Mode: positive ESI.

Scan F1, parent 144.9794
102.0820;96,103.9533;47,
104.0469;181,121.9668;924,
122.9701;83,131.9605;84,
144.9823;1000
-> Reads as inorganic or metal-containing ion. Estimated probability 0.80. Eluted at 9.6 min.

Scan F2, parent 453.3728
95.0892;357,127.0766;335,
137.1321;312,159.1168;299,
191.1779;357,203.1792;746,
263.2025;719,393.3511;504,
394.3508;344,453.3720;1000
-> Ion C31H49O2+, likely [M+H]+ of C31H48O2; structure open. Eluted at 8.8 min.

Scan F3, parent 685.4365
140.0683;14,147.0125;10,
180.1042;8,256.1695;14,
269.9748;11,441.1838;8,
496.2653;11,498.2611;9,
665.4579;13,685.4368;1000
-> Ion formula C42H63NaO4P+; adduct and structure open. This ion alone may not settle the call. Eluted at 9.9 min.

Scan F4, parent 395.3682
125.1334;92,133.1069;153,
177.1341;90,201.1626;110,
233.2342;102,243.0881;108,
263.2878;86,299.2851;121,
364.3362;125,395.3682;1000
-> Ion formula probably C29H47+. A better scan would help confirm this. Eluted at 8.3 min.

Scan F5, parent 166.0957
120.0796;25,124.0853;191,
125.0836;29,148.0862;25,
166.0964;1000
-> Ion C8H12N3O+, likely [M+H]+ of C8H11N3O; structure open. Eluted at 9.0 min.

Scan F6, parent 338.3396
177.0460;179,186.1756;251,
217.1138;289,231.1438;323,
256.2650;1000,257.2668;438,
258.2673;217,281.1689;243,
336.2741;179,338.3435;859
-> Ion formula C22H44NO+; adduct and structure open. A better scan would help confirm this. Much of the strong signal is not assigned to this ion. Eluted at 8.2 min.

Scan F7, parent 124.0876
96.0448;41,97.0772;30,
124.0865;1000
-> Ion formula probably C6H10N3+. A better scan would help confirm this. Eluted at 7.9 min.

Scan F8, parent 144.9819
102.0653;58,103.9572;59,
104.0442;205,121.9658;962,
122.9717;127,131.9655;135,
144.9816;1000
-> Ion formula probably C2H7ClO3P+. A better scan would help confirm this. Much of the strong signal is not assigned to this ion. Eluted at 9.2 min.

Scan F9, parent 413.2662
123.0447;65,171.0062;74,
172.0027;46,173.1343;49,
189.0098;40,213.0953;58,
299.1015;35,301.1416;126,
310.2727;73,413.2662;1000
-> Tentatively Diisooctyl phthalate, CC(C)CCCCCOC(=O)c1ccccc1C(=O)OCCCCCC(C)C or a related isomer (C24H38O4, [M+Na]+). Eluted at 8.2 min.

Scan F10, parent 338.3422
95.0860;24 <C7H11+>,97.1016;24 <C7H13+>,
114.0905;36 <C6H12NO+>,137.1342;23,
167.1409;22,303.3078;35,
304.3059;46,321.3123;171 <C22H41O+ (loss of NH3)>,
322.3220;23,338.3406;1000 <precursor>
-> Likely the lipid FA 22:1 amide (C22H43NO, [M+H]+). Estimated probability 0.75. Eluted at 8.3 min.

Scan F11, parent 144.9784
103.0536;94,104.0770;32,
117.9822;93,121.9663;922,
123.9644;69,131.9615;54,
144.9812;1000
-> Reads as inorganic or metal-containing ion. Estimated probability 0.80. Eluted at 9.9 min.

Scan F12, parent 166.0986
97.9658;59,124.0868;262 <C6H10N3+ (loss of C2H2O)>,
151.0057;76,166.0973;1000 <precursor>
-> Ion formula probably C8H12N3O+. A better scan would help confirm this. Estimated probability 0.62. Eluted at 7.8 min.

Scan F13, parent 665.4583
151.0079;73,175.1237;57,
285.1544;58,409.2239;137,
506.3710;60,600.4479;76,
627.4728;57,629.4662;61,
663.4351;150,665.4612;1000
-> Ion formula C36H66NaO9+; adduct and structure open. This ion alone may not settle the call. Eluted at 8.2 min.

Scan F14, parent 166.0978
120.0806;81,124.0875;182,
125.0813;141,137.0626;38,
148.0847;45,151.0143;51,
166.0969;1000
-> Ion formula probably C8H12N3O+. A better scan would help confirm this. Eluted at 8.1 min.

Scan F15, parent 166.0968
124.0873;202 <C6H10N3+ (loss of C2H2O)>,125.0667;25,
125.0847;40,126.1062;8,
148.0855;14 <C8H10N3+ (loss of H2O)>,166.0980;1000 <precursor>
-> Ion C8H12N3O+, likely [M+H]+ of C8H11N3O; structure open. Estimated probability 0.88. Eluted at 9.4 min.
Chance of each structure for C8H11N3O [M+H]+: N-(2,5-dimethylpyrimidin-4-yl)acetamide, CC(=O)Nc1nc(C)ncc1C (in silico), p=9%; CC(=O)Nc1cnc(C)nc1C (in silico), p=4%; CC(=O)Nc1nc(C)cnc1C (in silico), p=4%; not listed, p=83%

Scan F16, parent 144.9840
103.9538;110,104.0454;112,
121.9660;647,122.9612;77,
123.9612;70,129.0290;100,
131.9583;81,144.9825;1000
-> Ion formula probably C5H2N2NaS+. A better scan would help confirm this. Eluted at 9.3 min.

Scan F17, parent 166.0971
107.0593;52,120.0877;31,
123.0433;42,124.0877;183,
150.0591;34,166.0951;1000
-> Candidate ion formulas, none certain: C8H12N3O+ (score 0.63, explains 70%). Top candidate: [M+H]+ of C8H11N3O. If C8H12N3O+: fragment formulas: 124.0877 C6H10N3+, 107.0593 C6H7N2+. Precursor loses C2H2O to 124.0877. Eluted at 8.4 min.

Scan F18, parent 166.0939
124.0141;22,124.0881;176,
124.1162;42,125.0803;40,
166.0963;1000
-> Ion formula probably C6H13N3NaO+. A better scan would help confirm this. Eluted at 9.2 min.

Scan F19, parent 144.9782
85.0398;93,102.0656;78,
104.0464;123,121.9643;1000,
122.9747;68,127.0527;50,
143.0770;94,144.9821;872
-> Reads as inorganic or metal-containing ion. Estimated probability 0.80. Eluted at 9.5 min.

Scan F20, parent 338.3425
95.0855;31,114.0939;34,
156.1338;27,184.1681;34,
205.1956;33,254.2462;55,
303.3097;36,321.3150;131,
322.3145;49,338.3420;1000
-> A weak lead: FA 22:1 amide, C22H43NO, [M+H]+. Eluted at 8.3 min.

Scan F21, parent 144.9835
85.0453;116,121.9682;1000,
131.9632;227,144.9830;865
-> Ion formula probably C5H2N2NaS+. Much of the strong signal is not assigned to this ion. Eluted at 9.0 min.

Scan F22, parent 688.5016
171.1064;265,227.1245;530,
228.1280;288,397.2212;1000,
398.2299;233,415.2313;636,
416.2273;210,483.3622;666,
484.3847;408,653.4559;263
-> Ion formula probably C37H70NO10+. A better scan would help confirm this. Much of the strong signal is not assigned to this ion. Eluted at 8.1 min.

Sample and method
Source: Homo sapiens
Acquired on: maXis
Preparation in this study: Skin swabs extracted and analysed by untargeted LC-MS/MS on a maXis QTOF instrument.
Material: skin swab
Clinical group: psoriasis
Data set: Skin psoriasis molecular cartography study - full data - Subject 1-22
